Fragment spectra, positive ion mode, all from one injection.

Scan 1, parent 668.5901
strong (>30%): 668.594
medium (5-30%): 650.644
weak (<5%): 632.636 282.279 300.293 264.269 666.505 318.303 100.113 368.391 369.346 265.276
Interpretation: Composition C42H79NNaO3+; not identified further. This ion alone may not settle the call. It comes off at 487 s.

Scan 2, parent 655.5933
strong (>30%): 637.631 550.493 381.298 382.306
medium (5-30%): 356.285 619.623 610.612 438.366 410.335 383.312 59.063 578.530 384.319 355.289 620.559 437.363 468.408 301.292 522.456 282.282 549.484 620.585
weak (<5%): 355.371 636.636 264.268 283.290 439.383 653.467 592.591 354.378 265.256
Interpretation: Ion formula probably C39H79N2O5+. This ion alone may not settle the call. It comes off at 502 s.

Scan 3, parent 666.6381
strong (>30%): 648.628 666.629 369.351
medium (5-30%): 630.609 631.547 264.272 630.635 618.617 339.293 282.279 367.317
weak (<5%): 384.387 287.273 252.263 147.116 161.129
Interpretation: Losses from the precursor: H2O to 648.628. Ranked ion formulas (unconfirmed): C42H84NO4+ (36% of fragment height). The first would be C42H83NO4 as [M+H]+. Assuming C42H84NO4+: fragment formulas: 648.628 C42H82NO3+, 618.617 C41H80NO2+, 282.279 C18H36NO+. It comes off at 520 s.

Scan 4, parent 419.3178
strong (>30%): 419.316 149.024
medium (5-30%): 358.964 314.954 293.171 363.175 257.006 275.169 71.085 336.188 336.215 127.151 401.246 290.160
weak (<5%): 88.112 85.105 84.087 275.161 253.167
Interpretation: Ion formula probably C26H43O4+. A better scan would help confirm this. It comes off at 522 s.

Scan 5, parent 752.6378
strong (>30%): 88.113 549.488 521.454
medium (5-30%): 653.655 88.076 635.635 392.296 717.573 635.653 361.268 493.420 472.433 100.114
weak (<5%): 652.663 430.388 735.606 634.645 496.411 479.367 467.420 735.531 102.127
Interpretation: Fragments with one fitting formula: 88.113 C5H14N+, 88.076 C4H10NO+. It comes off at 525 s.

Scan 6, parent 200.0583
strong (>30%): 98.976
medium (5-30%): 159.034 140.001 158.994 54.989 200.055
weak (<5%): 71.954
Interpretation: Probably not a sample metabolite as such: calcium adduct ion, CaC7H14NO3+. Confidence 0.58. It comes off at 527 s.

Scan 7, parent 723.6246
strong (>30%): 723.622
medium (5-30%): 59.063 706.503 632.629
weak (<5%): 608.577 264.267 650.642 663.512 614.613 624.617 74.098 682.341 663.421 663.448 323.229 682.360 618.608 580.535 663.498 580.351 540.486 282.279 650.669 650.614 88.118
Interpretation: Composition C43H83N2O6+; not identified further. This ion alone may not settle the call. It comes off at 528 s.

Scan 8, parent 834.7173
strong (>30%): 834.715 [precursor] 521.456 [C33H61O4+] 617.511 [C39H69O5+]
medium (5-30%): 535.438 [C33H59O5+] 817.690 [C51H93O7+ (NH3 lost)] 589.481 [C37H65O5+] 561.451 [C35H61O5+] 563.471 537.450 [C33H61O5+]
weak (<5%): 591.496 [C37H67O5+] 547.472 [C35H63O4+] 184.074 279.231 [C18H31O2+]
Interpretation: Ion formula probably C51H96NO7+. It comes off at 531 s.

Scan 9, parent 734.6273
strong (>30%): 734.627 [precursor]
medium (5-30%): 635.650 439.377 [C27H51O4+] 517.425 [C33H57O4+] 573.486 [C37H65O4+] 437.361 [C27H49O4+] 461.360 435.343 601.518 [C39H69O4+] 717.601 [C45H81O6+ (NH3 lost)] 617.643 634.650 [C42H84NO2+ (C3O4 lost)] 489.391
weak (<5%): 547.470 [C35H63O4+] 545.457 [C35H61O4+] 261.221 [C18H29O+] 463.374 184.072 519.440 [C33H59O4+] 266.281 699.594 [C45H79O5+ (H2O + NH3 lost)] 575.499 465.390 267.283 491.413 243.211 616.648
Interpretation: Composition C45H84NO6+; not identified further. Class: Glycerolipids. Confidence 0.93. It comes off at 537 s.

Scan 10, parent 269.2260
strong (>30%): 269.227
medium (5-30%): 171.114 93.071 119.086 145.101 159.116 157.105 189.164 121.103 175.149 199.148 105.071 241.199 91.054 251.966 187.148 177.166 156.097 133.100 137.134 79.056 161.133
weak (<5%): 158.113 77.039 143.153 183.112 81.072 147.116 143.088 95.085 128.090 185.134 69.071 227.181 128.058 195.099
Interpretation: Fragments with one fitting formula: 161.133 C12H17+, 145.101 C11H13+, 119.086 C9H11+, 95.085 C7H11+, 91.054 C7H7+, 77.039 C6H5+. Often a marker: 91.054 (benzyl or tropylium); isomers are possible. It comes off at 542 s.

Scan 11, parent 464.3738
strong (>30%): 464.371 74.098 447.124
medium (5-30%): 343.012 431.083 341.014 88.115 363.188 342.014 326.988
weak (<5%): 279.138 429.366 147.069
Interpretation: Ion formula probably C28H50NO4+. A better scan would help confirm this. Much of the strong signal is not assigned to this ion. It comes off at 545 s.

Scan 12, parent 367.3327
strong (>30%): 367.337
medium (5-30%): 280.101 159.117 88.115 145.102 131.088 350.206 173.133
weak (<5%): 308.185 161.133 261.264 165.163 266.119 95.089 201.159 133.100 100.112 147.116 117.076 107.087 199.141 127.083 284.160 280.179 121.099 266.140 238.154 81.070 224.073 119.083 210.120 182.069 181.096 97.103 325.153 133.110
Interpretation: Ion formula probably C27H43+. A better scan would help confirm this. It comes off at 555 s.

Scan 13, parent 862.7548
strong (>30%): 862.745 [precursor] 589.481 [C37H65O5+]
medium (5-30%): 577.518 [C37H69O4+] 563.466 [C35H63O5+] 845.720 [C53H97O7+ (NH3 lost)] 575.502 [C37H67O4+] 565.481 [C35H65O5+] 591.497 [C37H67O5+] 617.510 549.486 [C35H65O4+] 551.499 547.470 [C35H63O4+]
weak (<5%): 827.710 [C53H95O6+ (H2O + NH3 lost)] 599.501 517.423 603.531
Interpretation: C53H100NO7+; most likely C53H96O7 as [M+NH4]+. No structure assigned. Class: Glycerolipids. Confidence 0.99. It comes off at 556 s.

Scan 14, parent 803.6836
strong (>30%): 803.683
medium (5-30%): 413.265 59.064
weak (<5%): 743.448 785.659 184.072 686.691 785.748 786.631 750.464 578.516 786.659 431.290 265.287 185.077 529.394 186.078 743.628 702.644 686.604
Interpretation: Ion formula probably C49H91N2O6+. This ion alone may not settle the call. It comes off at 560 s.

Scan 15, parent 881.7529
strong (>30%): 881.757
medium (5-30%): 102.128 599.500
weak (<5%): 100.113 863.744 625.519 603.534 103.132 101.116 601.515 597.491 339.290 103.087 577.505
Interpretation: Ion formula probably C55H102NaO6+. It comes off at 614 s.

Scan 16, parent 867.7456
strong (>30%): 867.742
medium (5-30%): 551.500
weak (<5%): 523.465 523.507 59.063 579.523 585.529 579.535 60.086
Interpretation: Ion formula probably C56H99O6+. A better scan would help confirm this. It comes off at 630 s.

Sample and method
Organism or sample type: Homo sapiens
This injection: material: plasma; method: reversed-phase LC-MS, positive mode, QTOF; treatment: rest; clinical group: healthy control
Dataset: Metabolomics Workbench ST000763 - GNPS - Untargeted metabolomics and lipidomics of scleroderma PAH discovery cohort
